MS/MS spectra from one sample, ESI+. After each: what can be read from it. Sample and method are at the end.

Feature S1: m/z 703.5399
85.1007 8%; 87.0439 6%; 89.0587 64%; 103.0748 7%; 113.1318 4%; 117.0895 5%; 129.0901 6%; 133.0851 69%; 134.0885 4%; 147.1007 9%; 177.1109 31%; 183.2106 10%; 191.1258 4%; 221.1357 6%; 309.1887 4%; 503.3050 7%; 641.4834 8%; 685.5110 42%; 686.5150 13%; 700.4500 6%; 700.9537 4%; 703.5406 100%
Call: Tentative composition C35H76NO12+. What was isolated is the M+1 isotope of that ion. (p = 0.55). Observed at 6.6 min.

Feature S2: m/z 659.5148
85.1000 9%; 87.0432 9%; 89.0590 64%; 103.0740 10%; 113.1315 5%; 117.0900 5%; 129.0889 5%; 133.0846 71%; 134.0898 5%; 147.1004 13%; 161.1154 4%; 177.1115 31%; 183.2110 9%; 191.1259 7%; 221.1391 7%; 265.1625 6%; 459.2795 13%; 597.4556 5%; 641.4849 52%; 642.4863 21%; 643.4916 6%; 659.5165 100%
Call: Tentative composition C33H72NO11+. What was isolated is the M+1 isotope of that ion. (p = 0.57). Observed at 6.6 min.

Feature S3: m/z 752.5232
89.0593 5%; 133.0853 3%; 147.1007 2% <C7H15O3+>; 177.1101 1%; 752.5226 100% <precursor>
Call: A weak lead: PA 39:6, C42H71O8P, [M+NH4]+. This scan alone may not settle the call. (p = 0.64). Observed at 6.6 min.

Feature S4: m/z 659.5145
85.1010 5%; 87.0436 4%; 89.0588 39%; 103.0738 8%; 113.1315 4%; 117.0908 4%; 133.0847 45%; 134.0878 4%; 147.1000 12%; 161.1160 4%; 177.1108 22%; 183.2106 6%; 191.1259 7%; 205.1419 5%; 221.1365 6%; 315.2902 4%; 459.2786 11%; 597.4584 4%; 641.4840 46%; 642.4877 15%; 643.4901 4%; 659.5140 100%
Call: Tentative composition C33H72NO11+. What was isolated is the M+1 isotope of that ion. (p = 0.64). Observed at 6.6 min.

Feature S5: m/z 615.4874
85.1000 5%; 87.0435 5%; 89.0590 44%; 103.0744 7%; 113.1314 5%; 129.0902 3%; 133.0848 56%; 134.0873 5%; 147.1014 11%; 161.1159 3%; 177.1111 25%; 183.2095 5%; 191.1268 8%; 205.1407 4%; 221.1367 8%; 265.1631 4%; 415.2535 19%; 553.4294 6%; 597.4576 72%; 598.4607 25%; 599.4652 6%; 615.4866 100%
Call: Low-mass fragments fit 147.1014 C7H15O3+, 113.1314 C8H17+, 89.0590 C4H9O2+, 87.0435 C4H7O2+, 85.1000 C6H13+. Possible markers: 89.0590 (polyethylene glycol unit). Observed at 6.7 min.

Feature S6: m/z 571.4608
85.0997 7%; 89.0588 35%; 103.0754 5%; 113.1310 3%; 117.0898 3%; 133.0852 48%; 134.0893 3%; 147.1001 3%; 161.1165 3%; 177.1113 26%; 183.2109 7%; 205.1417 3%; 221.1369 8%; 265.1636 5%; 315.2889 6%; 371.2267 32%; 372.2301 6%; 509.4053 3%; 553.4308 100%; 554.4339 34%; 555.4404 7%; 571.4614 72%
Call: Low-mass fragments fit 103.0754 C5H11O2+, 89.0588 C4H9O2+, 85.0997 C6H13+. Possible markers: 89.0588 (polyethylene glycol unit). Observed at 6.7 min.

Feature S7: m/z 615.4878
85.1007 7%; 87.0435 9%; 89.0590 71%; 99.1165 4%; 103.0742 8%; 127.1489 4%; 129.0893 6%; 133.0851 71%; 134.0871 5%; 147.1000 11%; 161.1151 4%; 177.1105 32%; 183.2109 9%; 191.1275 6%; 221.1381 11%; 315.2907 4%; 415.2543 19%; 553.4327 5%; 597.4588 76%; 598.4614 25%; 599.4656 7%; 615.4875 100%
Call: Ion C31H68NO10+, likely [M+NH4]+ of C31H64O10; structure open. What was isolated is the M+1 isotope of that ion. (p = 0.85). Observed at 6.7 min.

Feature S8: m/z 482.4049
85.1016 7%; 87.0416 2%; 89.0589 36%; 99.1158 3%; 113.1316 2%; 127.1476 3%; 133.0846 29%; 134.0892 3%; 155.0969 3%; 177.1112 19%; 183.2078 2%; 195.1190 3%; 199.1264 3%; 221.1379 8%; 239.1487 4%; 283.1742 53% <C12H27O7+ loss of C13H29N>; 284.1789 7%; 384.2368 4%; 465.3774 100% <C25H53O7+ loss of NH3>; 466.3804 23%; 467.3837 4%; 482.4063 39% <precursor>
Call: Ion C25H56NO7+, likely [M+NH4]+ of C25H52O7; structure open. (p = 0.90). Observed at 6.7 min.
Possible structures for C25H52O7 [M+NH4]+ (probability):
  CCCCCCCCCCCCCOCCOCCOCCOCCOCCOCCO, p=0.33
  CC(C)CCCCCCCCCCOCCOCCOCCOCCOCCOCCO, p=0.15
  none of these, p=0.52

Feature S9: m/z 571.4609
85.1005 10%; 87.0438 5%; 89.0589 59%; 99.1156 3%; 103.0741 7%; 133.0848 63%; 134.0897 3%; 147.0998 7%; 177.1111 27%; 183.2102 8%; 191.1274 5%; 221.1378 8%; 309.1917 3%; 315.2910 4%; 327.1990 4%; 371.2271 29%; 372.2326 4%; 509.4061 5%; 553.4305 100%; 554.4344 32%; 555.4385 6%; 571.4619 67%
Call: Low-mass fragments fit 89.0589 C4H9O2+, 85.1005 C6H13+. Possible markers: 89.0589 (polyethylene glycol unit). Observed at 6.7 min.

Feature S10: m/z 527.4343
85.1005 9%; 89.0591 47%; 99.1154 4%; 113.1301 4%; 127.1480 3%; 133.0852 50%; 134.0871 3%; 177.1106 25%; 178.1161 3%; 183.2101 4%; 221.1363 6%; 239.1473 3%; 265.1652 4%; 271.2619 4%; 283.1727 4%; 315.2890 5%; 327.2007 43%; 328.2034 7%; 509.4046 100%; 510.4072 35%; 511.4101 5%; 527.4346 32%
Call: Ion C27H60NO8+, likely [M+NH4]+ of C27H56O8; structure open. What was isolated is the M+1 isotope of that ion. (p = 0.81). Observed at 6.7 min.

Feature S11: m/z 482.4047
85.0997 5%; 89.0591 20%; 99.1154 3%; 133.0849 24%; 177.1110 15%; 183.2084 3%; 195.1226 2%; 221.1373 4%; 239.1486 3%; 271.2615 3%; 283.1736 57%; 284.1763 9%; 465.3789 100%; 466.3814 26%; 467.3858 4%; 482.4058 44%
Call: Ion C25H56NO7+, likely [M+NH4]+ of C25H52O7; structure open. Observed at 6.7 min.

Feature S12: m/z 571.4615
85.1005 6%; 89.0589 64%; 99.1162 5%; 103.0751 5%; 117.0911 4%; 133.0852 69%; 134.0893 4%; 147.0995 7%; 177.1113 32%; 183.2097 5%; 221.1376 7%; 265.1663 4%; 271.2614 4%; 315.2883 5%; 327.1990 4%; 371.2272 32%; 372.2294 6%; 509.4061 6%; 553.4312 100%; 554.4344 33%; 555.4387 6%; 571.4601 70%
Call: Ion C29H64NO9+, likely [M+NH4]+ of C29H60O9; structure open. What was isolated is the M+1 isotope of that ion. (p = 0.81). Observed at 6.7 min.

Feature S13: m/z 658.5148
85.1009 2% <C6H13+>; 87.0431 3% <C4H7O2+>; 89.0588 27% <C4H9O2+>; 103.0742 4% <C5H11O2+>; 117.0900 3% <C6H13O2+>; 129.0898 2% <C7H13O2+>; 133.0848 34% <C6H13O3+>; 147.1009 4% <C7H15O3+>; 161.1159 2% <C8H17O3+>; 177.1103 14%; 183.2099 4% <C13H27+>; 191.1263 4% <C9H19O4+>; 205.1425 2% <C10H21O4+>; 221.1366 3% <C10H21O5+>; 235.1523 3% <C11H23O5+>; 265.1643 2% <C12H25O6+>; 459.2796 4% <C20H43O11+ loss of C13H29N>; 597.4562 2% <C31H65O10+ loss of C2H7NO>; 641.4840 17%; 642.4867 7%; 656.4255 3%; 658.5102 100% <precursor>
Call: [M+NH4]+ of C33H68O11; a weak lead is C13-Alcohol-10-ethoxylate, CCCCCCCCCCCCCOCCOCCOCCOCCOCCOCCOCCOCCOCCOCCO or something close to it. (p = 0.52). Observed at 6.7 min.
Possible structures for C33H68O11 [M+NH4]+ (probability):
  C13-Alcohol-10-ethoxylate, CCCCCCCCCCCCCOCCOCCOCCOCCOCCOCCOCCOCCOCCOCCO, p=0.40
  CC(C)CCCCCCCCCCOCCOCCOCCOCCOCCOCCOCCOCCOCCOCCO, p=0.07
  none of these, p=0.53

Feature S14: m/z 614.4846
85.0992 2%; 87.0430 3% <C4H7O2+>; 89.0589 29% <C4H9O2+>; 99.1160 2% <C7H15+>; 103.0743 5% <C5H11O2+>; 117.0898 3% <C6H13O2+>; 133.0849 28% <C6H13O3+>; 134.0882 2%; 147.1001 4% <C7H15O3+>; 155.0984 2%; 161.1169 2% <C8H17O3+>; 177.1115 12%; 183.2090 3% <C13H27+>; 191.1269 4% <C9H19O4+>; 205.1425 3% <C10H21O4+>; 221.1379 5% <C10H21O5+>; 315.2891 2%; 415.2525 7% <C18H39O10+ loss of C13H29N>; 553.4313 2%; 597.4562 28% <C31H65O10+ loss of NH3>; 598.4627 8%; 614.4839 100% <precursor>
Call: [M+NH4]+ of C31H64O10; a weak lead is CCCCCCCCCCCCCOCCOCCOCCOCCOCCOCCOCCOCCOCCO or something close to it. Class: Organooxygen compounds. (p = 0.51). Observed at 6.8 min.
Possible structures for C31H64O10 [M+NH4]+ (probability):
  CCCCCCCCCCCCCOCCOCCOCCOCCOCCOCCOCCOCCOCCO, p=0.37
  CC(C)CCCCCCCCCCOCCOCCOCCOCCOCCOCCOCCOCCOCCO, p=0.06
  CCCCCCCCCCC(C)COCCOCCOCCOCCOCCOCCOCCOCCOCCO, p=0.04
  none of these, p=0.53

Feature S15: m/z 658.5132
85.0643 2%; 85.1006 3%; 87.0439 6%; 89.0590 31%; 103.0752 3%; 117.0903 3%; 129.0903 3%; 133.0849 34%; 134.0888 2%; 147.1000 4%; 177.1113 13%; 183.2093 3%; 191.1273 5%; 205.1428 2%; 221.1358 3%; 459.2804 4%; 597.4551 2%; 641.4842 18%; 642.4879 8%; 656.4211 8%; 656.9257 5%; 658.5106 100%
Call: Precursor loses NH3 to 641.4842. Low-mass fragments fit 103.0752 C5H11O2+, 89.0590 C4H9O2+, 87.0439 C4H7O2+, 85.1006 C6H13+. Possible markers: 89.0590 (polyethylene glycol unit). Observed at 6.8 min.

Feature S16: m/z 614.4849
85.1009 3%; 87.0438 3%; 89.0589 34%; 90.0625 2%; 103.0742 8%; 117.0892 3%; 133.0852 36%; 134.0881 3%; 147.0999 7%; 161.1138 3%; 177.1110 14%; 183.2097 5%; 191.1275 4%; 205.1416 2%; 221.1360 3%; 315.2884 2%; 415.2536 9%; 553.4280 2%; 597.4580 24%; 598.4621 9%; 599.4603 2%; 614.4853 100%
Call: Low-mass fragments fit 89.0589 C4H9O2+, 87.0438 C4H7O2+, 85.1009 C6H13+. Possible markers: 89.0589 (polyethylene glycol unit). Observed at 6.8 min.

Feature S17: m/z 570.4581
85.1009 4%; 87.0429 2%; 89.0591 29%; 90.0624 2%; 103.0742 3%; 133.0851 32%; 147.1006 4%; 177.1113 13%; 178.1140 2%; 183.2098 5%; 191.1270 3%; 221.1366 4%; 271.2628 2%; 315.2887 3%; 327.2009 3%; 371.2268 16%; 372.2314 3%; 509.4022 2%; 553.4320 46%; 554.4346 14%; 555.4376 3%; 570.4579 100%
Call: Low-mass fragments fit 89.0591 C4H9O2+, 85.1009 C6H13+. Possible markers: 89.0591 (polyethylene glycol unit). Observed at 6.8 min.

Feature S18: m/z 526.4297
85.1001 6% <C6H13+>; 89.0589 35%; 90.0617 3%; 99.1148 3%; 113.1317 2%; 133.0850 43%; 134.0890 3%; 177.1113 22%; 183.2093 7% <C13H27+>; 221.1371 6%; 239.1477 2%; 283.1747 4% <C12H27O7+>; 315.2907 3%; 327.2010 49% <C14H31O8+ loss of C13H29N>; 328.2055 7%; 465.3789 3%; 509.4052 94%; 510.4072 24%; 511.4095 4%; 526.4315 100% <precursor>
Call: Ion C27H60NO8+, likely [M+NH4]+ of C27H56O8; structure open. (p = 0.92). Observed at 6.8 min.
Possible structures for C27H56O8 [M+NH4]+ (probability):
  CCCCCCCCCCCCCOCCOCCOCCOCCOCCOCCOCCO, p=0.23
  CC(C)CCCCCCCCCCOCCOCCOCCOCCOCCOCCOCCO, p=0.16
  none of these, p=0.61

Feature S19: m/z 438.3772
85.1017 5%; 89.0590 28%; 113.1331 3%; 127.1502 2%; 133.0847 27%; 151.0958 5% <C6H15O4+>; 177.1108 14%; 183.2088 5% <C13H27+>; 195.1227 5%; 221.1375 2%; 239.1479 88% <C10H23O6+ loss of C13H29N>; 240.1529 8%; 377.3246 3%; 421.2912 3%; 421.3527 100%; 422.3568 19%; 423.3563 5%; 438.3762 11% <precursor>
Call: Ion C23H52NO6+, likely [M+NH4]+ of C23H48O6; structure open. (p = 0.97). Observed at 6.8 min.
Possible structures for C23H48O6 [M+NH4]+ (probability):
  2-[2-[2-[2-(2-tridecoxyethoxy)ethoxy]ethoxy]ethoxy]ethanol, CCCCCCCCCCCCCOCCOCCOCCOCCOCCO, p=0.37
  CCCCCCCCCCC(C)COCCOCCOCCOCCOCCO (in silico), p=0.03
  none of these, p=0.60

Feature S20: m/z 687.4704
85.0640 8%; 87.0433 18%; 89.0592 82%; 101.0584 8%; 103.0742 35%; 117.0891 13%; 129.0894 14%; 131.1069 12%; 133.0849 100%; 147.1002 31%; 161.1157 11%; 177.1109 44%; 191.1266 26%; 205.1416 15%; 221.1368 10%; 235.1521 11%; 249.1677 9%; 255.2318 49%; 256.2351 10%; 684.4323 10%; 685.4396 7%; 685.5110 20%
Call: Low-mass fragments fit 89.0592 C4H9O2+, 87.0433 C4H7O2+. Possible markers: 89.0592 (polyethylene glycol unit). Observed at 6.9 min.

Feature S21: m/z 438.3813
85.1008 3%; 89.0588 33%; 99.1150 2%; 107.0683 2%; 113.1320 2%; 133.0850 34%; 134.0885 3%; 151.0951 6% <C6H15O4+>; 177.1114 9%; 183.2106 4%; 195.1217 5% <C8H19O5+>; 221.1372 2%; 239.1477 90% <C10H23O6+ loss of C13H29N>; 240.1521 8%; 377.3261 3%; 421.3525 100%; 422.3549 19%; 423.3577 4%; 438.3795 14% <precursor>
Call: Ion C23H52NO6+, likely [M+NH4]+ of C23H48O6; structure open. Class: Organooxygen compounds. (p = 0.97). Observed at 6.9 min.
Possible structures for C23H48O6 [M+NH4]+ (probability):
  2-[2-[2-[2-(2-tridecoxyethoxy)ethoxy]ethoxy]ethoxy]ethanol, CCCCCCCCCCCCCOCCOCCOCCOCCOCCO, p=0.30
  none of these, p=0.70

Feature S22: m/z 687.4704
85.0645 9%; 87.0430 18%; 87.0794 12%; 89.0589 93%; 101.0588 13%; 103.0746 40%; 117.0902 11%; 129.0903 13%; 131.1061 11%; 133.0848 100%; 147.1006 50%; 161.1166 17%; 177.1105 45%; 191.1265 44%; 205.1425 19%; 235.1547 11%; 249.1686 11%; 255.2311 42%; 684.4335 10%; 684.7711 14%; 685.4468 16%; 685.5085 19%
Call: Low-mass fragments fit 161.1166 C8H17O3+, 131.1061 C7H15O2+, 89.0589 C4H9O2+, 87.0430 C4H7O2+, 85.0645 C5H9O+. Possible markers: 89.0589 (polyethylene glycol unit). Candidate ion formulas, none certain: C37H67O11+ (score 0.08, explains 89%). Observed at 6.9 min.

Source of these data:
Species: Homo sapiens
MS platform: maXis
Study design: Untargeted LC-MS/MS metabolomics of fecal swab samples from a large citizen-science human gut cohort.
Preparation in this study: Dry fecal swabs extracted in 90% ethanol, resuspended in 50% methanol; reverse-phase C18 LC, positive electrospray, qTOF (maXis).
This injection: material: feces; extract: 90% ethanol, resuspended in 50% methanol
Data set: AmericanGut3K dataset
